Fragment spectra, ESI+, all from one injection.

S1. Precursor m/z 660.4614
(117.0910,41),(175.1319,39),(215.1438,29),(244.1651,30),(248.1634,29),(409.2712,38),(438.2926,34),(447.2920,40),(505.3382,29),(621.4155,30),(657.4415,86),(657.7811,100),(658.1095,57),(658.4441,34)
Small ions: 117.0910 C6H13O2+. No formula scored well. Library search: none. tR 10.0 min.

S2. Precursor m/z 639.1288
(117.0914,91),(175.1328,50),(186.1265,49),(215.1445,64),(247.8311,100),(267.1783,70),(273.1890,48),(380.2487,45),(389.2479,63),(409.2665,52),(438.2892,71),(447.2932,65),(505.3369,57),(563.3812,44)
Small ions: 117.0914 C6H13O2+. No formula scored well. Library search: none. tR 9.8 min.

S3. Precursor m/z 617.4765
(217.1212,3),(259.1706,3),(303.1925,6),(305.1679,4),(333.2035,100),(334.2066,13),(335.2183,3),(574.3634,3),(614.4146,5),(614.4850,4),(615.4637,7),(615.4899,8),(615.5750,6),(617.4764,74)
Tentative composition C38H65O6+. This scan alone may not settle the call. tR 9.9 min.

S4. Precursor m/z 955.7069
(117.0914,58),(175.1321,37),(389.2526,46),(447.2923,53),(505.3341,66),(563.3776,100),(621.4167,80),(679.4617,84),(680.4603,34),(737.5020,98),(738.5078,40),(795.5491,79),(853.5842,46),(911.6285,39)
Small ions: 117.0914 C6H13O2+. No formula scored well. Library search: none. tR 9.8 min.

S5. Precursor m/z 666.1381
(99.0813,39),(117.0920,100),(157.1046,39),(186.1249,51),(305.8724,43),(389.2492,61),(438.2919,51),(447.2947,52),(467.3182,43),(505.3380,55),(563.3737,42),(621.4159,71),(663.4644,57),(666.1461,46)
Reads as inorganic or metal-containing ion. This scan alone may not settle the call. tR 9.9 min.

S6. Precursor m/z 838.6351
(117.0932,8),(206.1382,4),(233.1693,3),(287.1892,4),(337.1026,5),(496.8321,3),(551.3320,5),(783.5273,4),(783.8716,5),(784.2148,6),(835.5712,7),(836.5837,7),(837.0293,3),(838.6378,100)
Tentative composition C46H89NNaO10+. Another ion of the same compound would help confirm this. tR 9.9 min.

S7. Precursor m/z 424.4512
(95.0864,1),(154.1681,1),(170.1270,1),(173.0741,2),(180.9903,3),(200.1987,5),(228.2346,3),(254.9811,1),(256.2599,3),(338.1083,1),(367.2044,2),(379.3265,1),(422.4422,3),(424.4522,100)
Tentative composition C28H58NO+. This scan alone may not settle the call. tR 9.9 min.

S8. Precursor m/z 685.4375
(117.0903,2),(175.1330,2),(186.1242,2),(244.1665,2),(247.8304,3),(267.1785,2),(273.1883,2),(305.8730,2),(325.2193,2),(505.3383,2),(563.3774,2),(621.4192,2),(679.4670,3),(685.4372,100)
Tentative composition C42H63NaO4P+. Another ion of the same compound would help confirm this. tR 10.3 min.

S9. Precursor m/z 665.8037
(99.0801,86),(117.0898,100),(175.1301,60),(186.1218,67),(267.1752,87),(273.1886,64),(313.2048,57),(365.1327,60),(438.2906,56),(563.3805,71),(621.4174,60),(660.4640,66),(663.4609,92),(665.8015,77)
Reads as inorganic or metal-containing ion. This scan alone may not settle the call. tR 9.9 min.

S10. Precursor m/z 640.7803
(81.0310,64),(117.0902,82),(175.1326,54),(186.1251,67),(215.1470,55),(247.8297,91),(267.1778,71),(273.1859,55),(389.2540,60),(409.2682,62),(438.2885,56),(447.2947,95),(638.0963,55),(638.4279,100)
No formula scored well. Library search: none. tR 9.8 min.

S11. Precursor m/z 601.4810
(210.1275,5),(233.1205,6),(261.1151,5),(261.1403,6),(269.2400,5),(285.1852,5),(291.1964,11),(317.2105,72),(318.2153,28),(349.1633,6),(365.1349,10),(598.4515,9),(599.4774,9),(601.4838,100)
Tentative composition C38H65O5+. tR 10.3 min.
Candidates, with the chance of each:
- C=C1CC2OC2C(C)(O)CCC2C1COC2(C=CC=C(C)C)COC(=O)CCCCCCCCCCCCCCCCC as [M+H]+: 0.31
- C=C1CC2OC2C(C)(O)CCC(C(=CC=CC(C)(C)O)COC(=O)CCCCCCCCCCCCCCCCC)C1CO as [M+H-H2O]+: 0.10
- none of these: 0.59
Assigned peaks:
- 285.1852: C19H25O2+
- 291.1964: C18H27O3+
- 317.2105: C20H29O3+
- 601.4838: precursor

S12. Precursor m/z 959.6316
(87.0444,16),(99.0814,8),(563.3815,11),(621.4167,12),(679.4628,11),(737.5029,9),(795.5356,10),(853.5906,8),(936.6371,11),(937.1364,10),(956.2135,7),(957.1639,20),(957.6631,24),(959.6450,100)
Small ions: 87.0444 C4H7O2+. No formula scored well. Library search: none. tR 9.9 min.

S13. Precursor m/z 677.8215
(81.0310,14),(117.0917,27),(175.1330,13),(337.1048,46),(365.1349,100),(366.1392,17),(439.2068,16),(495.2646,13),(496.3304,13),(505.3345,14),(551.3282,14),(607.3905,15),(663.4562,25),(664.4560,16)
Small ions: 117.0917 C6H13O2+. No formula scored well. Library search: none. tR 10.3 min.

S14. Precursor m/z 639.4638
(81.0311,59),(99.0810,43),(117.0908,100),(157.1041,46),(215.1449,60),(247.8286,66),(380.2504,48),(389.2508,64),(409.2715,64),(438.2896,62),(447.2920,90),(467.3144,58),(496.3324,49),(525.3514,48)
Small ions: 99.0810 C6H11O+. No formula scored well. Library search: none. tR 9.8 min.

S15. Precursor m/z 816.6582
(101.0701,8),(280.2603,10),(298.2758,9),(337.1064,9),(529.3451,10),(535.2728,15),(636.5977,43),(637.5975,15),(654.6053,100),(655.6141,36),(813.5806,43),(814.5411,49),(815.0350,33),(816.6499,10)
Composition C46H90NO10+; not identified further. This scan alone may not settle the call. tR 9.9 min.

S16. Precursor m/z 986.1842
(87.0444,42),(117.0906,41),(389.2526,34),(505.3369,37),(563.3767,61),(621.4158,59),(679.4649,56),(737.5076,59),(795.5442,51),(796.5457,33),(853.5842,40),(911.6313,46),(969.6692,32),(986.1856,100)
Small ions: 87.0444 C4H7O2+. No formula scored well. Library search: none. tR 10.1 min.

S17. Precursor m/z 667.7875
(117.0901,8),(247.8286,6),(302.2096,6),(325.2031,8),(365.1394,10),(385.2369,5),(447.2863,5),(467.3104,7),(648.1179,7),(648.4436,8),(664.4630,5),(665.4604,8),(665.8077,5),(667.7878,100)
Reads as inorganic or metal-containing ion. This scan alone may not settle the call. tR 9.9 min.

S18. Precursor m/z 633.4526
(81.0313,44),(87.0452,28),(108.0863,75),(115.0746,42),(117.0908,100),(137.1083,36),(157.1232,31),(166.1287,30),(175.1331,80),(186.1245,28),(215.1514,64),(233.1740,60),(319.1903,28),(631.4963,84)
No formula scored well. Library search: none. tR 9.8 min.

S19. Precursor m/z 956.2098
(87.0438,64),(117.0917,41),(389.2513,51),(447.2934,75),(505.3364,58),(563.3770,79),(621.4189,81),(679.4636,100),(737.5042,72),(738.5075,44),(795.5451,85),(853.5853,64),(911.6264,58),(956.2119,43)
Small ions: 117.0917 C6H13O2+, 87.0438 C4H7O2+. No formula scored well. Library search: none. tR 9.8 min.

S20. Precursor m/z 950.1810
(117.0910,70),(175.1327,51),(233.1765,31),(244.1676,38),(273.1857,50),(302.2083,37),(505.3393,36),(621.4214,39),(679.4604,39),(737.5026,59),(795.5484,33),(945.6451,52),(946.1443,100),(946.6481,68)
Small ions: 117.0910 C6H13O2+. No formula scored well. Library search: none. tR 9.8 min.

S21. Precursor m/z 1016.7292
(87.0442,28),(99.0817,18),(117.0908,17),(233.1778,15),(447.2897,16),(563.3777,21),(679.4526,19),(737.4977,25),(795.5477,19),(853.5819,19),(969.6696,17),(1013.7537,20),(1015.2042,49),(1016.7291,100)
Small ions: 87.0442 C4H7O2+. No formula scored well. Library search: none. tR 10.2 min.

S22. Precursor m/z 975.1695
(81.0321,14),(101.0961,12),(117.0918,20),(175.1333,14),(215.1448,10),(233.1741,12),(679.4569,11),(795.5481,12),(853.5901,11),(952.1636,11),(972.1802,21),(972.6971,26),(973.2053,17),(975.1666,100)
Small ions: 117.0918 C6H13O2+, 101.0961 C6H13O+. No formula scored well. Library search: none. tR 10.0 min.

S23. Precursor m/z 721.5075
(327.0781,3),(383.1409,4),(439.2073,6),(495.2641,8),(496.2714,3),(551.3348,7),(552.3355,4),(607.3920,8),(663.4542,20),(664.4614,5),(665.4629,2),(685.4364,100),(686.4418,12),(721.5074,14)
Tentative composition C44H70N2O4P+. Another ion of the same compound would help confirm this. Much of the strong signal is not assigned to this ion. tR 10.3 min.

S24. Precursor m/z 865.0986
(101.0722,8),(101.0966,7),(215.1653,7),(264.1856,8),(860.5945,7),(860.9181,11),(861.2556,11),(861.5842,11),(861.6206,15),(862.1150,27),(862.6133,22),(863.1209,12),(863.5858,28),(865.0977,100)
Small ions: 101.0966 C6H13O+. No formula scored well. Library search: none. tR 9.8 min.

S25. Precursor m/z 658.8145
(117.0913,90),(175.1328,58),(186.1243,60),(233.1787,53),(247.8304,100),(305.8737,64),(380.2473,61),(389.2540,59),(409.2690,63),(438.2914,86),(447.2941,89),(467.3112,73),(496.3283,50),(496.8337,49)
Small ions: 117.0913 C6H13O2+. No formula scored well. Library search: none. tR 10.0 min.

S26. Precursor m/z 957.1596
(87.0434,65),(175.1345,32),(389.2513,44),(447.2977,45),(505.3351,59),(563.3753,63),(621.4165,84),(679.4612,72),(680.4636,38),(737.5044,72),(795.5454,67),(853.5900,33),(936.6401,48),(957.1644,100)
Small ions: 87.0434 C4H7O2+. No formula scored well. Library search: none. tR 9.9 min.

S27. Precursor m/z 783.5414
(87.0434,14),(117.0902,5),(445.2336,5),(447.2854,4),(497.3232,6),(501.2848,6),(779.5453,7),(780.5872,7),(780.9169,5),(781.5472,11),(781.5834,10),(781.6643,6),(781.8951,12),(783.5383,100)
Small ions: 87.0434 C4H7O2+. No formula scored well. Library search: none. tR 9.9 min.

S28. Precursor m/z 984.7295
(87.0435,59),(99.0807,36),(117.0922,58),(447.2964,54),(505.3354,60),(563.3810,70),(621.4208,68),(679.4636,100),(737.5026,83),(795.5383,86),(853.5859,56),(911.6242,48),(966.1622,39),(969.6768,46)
Small ions: 99.0807 C6H11O+, 87.0435 C4H7O2+. No formula scored well. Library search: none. tR 10.1 min.

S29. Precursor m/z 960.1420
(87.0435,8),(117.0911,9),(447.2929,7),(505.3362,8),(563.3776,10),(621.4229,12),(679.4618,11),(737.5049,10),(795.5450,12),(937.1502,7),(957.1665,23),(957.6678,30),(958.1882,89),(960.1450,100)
Small ions: 117.0911 C6H13O2+, 87.0435 C4H7O2+. No formula scored well. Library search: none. tR 9.9 min.

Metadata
Species: Homo sapiens
Acquired on: maXis
Material: feces
Dataset: Danone fermentation study
